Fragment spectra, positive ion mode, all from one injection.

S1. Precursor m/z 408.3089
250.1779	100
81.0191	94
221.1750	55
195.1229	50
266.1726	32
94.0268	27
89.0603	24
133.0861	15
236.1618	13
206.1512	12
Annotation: Low-mass fragments fit 133.0861 C6H13O3+, 89.0603 C4H9O2+. Commonly read as 133.0861 (polyethylene glycol unit), 89.0603 (polyethylene glycol unit), though other structures fit. Observed at 2405 s.

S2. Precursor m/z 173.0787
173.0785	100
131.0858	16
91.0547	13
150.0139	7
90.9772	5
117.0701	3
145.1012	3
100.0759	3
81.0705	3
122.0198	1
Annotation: Composition C6H14NaO4+; not identified further. This ion alone may not settle the call. Observed at 2407 s.

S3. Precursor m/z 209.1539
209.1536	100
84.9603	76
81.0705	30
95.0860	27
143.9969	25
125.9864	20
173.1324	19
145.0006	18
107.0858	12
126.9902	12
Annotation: Composition C13H21O2+; not identified further. Observed at 2408 s.

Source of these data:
Source: Piper auritum
Mass spectrometer: Q Exactive
Material: leaf
Data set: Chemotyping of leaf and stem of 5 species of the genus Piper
